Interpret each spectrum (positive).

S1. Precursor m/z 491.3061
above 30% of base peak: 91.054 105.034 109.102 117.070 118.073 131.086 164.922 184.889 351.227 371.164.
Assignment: Fragments with one fitting formula: 131.086 C10H11+, 117.070 C9H9+, 109.102 C8H13+, 91.054 C7H7+. Often a marker: 91.054 (benzyl or tropylium); isomers are possible. No confident formula. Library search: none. It comes off at 1644 s.

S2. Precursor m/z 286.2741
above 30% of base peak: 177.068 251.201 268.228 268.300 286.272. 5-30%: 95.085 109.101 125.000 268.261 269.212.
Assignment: Ion formula probably C17H36NO2+. It comes off at 1647 s.

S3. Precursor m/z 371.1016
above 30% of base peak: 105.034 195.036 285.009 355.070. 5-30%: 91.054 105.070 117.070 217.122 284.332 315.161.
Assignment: Likely siloxane background ion. A better scan would help confirm this. It comes off at 1648 s.

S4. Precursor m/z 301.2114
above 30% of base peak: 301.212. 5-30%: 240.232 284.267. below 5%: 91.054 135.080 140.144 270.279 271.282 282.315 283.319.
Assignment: Fragments with one fitting formula: 140.144 C9H18N+, 91.054 C7H7+. Often a marker: 91.054 (benzyl or tropylium); isomers are possible. No confident formula. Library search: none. It comes off at 1650 s.

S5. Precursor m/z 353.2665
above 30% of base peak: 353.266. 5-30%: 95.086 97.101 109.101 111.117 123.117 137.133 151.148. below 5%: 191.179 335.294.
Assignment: Fragments with one fitting formula: 151.148 C11H19+, 137.133 C10H17+, 123.117 C9H15+, 111.117 C8H15+, 109.101 C8H13+, 97.101 C7H13+, 95.086 C7H11+. No confident formula. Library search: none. It comes off at 1653 s.

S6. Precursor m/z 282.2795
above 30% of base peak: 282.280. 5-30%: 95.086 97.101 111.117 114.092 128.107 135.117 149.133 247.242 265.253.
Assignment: Tentatively the lipid FA 18:1 amide (C18H35NO, [M+H]+). It comes off at 1666 s.
Assigned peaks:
- m/z 282.280 C18H36NO+ precursor
- m/z 265.253 C18H33O+
- m/z 247.242 C18H31+
- m/z 149.133 C11H17+
- m/z 135.117 C10H15+
- m/z 128.107 C7H14NO+
- m/z 114.092 C6H12NO+
- m/z 111.117 C8H15+
- m/z 97.101 C7H13+
- m/z 95.086 C7H11+

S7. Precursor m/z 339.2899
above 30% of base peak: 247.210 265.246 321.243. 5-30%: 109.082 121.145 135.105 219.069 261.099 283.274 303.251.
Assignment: The ion is C21H39O3+. A better scan would help confirm this. Much of the strong signal is not assigned to this ion. It comes off at 1668 s.

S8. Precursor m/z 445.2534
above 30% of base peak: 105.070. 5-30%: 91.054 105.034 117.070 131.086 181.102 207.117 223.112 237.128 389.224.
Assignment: Fragments with one fitting formula: 131.086 C10H11+, 117.070 C9H9+, 105.070 C8H9+, 91.054 C7H7+. Candidate ion formulas, none certain: C33H33O+ (score 0.48, explains 88%); C21H37N2O8+ (score 0.43, explains 88%). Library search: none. It comes off at 1669 s.

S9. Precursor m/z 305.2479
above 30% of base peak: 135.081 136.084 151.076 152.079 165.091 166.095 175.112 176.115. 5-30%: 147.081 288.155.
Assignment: The ion is C20H33O2+. It comes off at 1670 s.

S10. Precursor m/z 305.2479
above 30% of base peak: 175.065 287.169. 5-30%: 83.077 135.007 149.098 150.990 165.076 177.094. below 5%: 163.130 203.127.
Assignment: The ion is C20H33O2+. A better scan would help confirm this. Much of the strong signal is not assigned to this ion. It comes off at 1674 s.

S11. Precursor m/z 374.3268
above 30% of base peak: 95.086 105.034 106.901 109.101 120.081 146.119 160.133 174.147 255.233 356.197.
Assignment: Ion formula probably C21H44NO4+. A better scan would help confirm this. It comes off at 1677 s.
Assigned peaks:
- m/z 255.233 C16H31O2+
- m/z 160.133 C8H18NO2+
- m/z 146.119 C7H16NO2+
- m/z 120.081 C8H10N+
- m/z 109.101 C8H13+
- m/z 105.034 C7H5O+
- m/z 95.086 C7H11+

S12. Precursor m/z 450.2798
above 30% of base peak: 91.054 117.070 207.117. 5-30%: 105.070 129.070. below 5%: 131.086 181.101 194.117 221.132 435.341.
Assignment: Fragments with one fitting formula: 129.070 C10H9+, 117.070 C9H9+, 105.070 C8H9+, 91.054 C7H7+. Often a marker: 91.054 (benzyl or tropylium); isomers are possible. No confident formula. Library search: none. It comes off at 1678 s.

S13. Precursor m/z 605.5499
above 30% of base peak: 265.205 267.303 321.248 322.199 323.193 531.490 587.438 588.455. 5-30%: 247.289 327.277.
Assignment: The ion is C39H73O4+. A better scan would help confirm this. It comes off at 1682 s.

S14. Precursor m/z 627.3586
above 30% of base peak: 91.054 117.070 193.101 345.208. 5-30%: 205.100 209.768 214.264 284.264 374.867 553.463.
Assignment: Fragments with one fitting formula: 117.070 C9H9+, 91.054 C7H7+. Often a marker: 91.054 (benzyl or tropylium); isomers are possible. No confident formula. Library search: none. It comes off at 1686 s.

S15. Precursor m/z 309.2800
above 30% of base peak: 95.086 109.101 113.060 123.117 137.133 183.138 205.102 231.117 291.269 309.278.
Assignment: Ion formula probably C20H37O2+. It comes off at 1692 s.
Assigned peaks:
- m/z 309.278 C20H37O2+ precursor
- m/z 291.269 C20H35O+
- m/z 183.138 C11H19O2+
- m/z 137.133 C10H17+
- m/z 123.117 C9H15+
- m/z 113.060 C6H9O2+
- m/z 109.101 C8H13+
- m/z 95.086 C7H11+

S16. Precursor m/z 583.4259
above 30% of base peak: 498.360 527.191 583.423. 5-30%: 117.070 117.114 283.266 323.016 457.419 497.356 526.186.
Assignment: Fragments with one fitting formula: 117.114 C4H13N4+, 117.070 C9H9+. No confident formula. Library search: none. It comes off at 1692 s.

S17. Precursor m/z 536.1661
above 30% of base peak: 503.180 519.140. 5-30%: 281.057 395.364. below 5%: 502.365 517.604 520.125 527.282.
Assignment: Likely siloxane background ion. A better scan would help confirm this. It comes off at 1699 s.

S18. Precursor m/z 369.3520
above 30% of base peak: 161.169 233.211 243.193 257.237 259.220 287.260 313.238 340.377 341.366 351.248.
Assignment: Ion formula probably C27H45+. A better scan would help confirm this. Much of the strong signal is not assigned to this ion. It comes off at 1703 s.

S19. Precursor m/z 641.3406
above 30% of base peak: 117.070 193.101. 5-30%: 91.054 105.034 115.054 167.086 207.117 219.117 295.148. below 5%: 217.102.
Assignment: Ion formula probably C47H45O2+. It comes off at 1703 s.
Chance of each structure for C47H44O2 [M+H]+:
- 0.11 O=C(CC(CC(CC(CC(CC(=O)c1ccccc1)c1ccccc1)c1ccccc1)c1ccccc1)c1ccccc1)c1ccccc1 (in silico)
- 0.89 not listed
Assigned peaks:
- m/z 295.148 C23H19+
- m/z 219.117 C17H15+
- m/z 217.102 C17H13+
- m/z 207.117 C16H15+
- m/z 193.101 C15H13+
- m/z 167.086 C13H11+
- m/z 117.070 C9H9+
- m/z 115.054 C9H7+
- m/z 105.034 C7H5O+
- m/z 91.054 C7H7+

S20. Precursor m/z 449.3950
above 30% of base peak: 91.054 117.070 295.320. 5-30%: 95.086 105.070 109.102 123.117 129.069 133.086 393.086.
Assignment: Fragments with one fitting formula: 123.117 C9H15+, 117.070 C9H9+, 109.102 C8H13+, 105.070 C8H9+, 95.086 C7H11+, 91.054 C7H7+. Often a marker: 91.054 (benzyl or tropylium); isomers are possible. No confident formula. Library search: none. It comes off at 1716 s.

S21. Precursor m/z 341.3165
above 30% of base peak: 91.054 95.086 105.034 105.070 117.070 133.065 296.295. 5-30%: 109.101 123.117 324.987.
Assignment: Precursor loses CH3NO to 296.295. Fragments with one fitting formula: 123.117 C9H15+, 117.070 C9H9+, 109.101 C8H13+, 105.070 C8H9+, 95.086 C7H11+, 91.054 C7H7+. Often a marker: 91.054 (benzyl or tropylium); isomers are possible. Candidate ion formulas, none certain: C20H41N2O2+ (score 0.47, explains 74%). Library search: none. It comes off at 1720 s.

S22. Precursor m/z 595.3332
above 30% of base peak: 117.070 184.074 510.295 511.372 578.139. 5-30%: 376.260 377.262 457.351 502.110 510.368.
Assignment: Fragments with one fitting formula: 117.070 C9H9+. No confident formula. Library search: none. It comes off at 1721 s.

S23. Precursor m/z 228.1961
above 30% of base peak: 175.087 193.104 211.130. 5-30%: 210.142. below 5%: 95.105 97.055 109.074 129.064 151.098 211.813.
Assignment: The ion is C13H26NO2+. A better scan would help confirm this. Much of the strong signal is not assigned to this ion. It comes off at 1724 s.

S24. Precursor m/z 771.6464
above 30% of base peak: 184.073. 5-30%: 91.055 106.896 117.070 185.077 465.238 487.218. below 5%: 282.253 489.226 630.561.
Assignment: Fragments with one fitting formula: 117.070 C9H9+, 91.055 C7H7+. No confident formula. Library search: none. It comes off at 1732 s.

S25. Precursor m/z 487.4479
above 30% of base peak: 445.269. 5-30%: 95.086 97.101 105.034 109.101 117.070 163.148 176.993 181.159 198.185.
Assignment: Fragments with one fitting formula: 163.148 C12H19+, 117.070 C9H9+, 109.101 C8H13+, 97.101 C7H13+, 95.086 C7H11+. No confident formula. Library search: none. It comes off at 1739 s.

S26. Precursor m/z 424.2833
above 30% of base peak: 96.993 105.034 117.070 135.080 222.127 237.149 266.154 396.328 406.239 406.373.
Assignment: Fragments with one fitting formula: 117.070 C9H9+. Candidate ion formulas, none certain: C27H38NO3+ (score 0.26, explains 72%). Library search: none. It comes off at 1740 s.

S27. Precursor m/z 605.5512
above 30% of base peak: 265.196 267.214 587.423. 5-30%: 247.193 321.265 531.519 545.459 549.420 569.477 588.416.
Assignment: Ion formula probably C39H73O4+. It comes off at 1743 s.

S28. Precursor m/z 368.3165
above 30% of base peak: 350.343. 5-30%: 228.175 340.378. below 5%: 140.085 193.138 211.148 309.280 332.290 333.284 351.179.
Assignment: The ion is C22H42NO3+. A better scan would help confirm this. Much of the strong signal is not assigned to this ion. It comes off at 1744 s.

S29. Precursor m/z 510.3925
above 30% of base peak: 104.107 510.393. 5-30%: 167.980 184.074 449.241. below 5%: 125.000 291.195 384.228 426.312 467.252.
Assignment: Tentatively the lipid LPC O-18:0 (C26H56NO6P, [M+H]+). It comes off at 1748 s.
Assigned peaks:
- m/z 510.393 C26H57NO6P+ precursor
- m/z 184.074 C5H15NO4P+
- m/z 125.000 C2H6O4P+
- m/z 104.107 C5H14NO+

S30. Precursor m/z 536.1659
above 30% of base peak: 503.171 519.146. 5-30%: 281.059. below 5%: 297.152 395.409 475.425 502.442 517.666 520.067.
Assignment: Likely siloxane background ion. A better scan would help confirm this. It comes off at 1769 s.

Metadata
Source: Homo sapiens
MS platform: LTQ Orbitrap Velos
Study design: Lipidomics of primary human airway epithelial cells infected with recombinant icMERS-CoV or mock-treated, sampled over a 0 to 48 h time course. The design compares infected with time-matched mock cells to define the host lipid response.
Preparation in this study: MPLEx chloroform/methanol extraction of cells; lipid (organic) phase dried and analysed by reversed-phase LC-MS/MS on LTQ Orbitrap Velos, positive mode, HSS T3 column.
Material: primary human airway epithelial cells
Method: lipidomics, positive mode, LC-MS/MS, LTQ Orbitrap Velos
Treatment: icMERS-CoV infection
Extract: MPLEx chloroform/methanol, lipid phase
Time: 48 h
Data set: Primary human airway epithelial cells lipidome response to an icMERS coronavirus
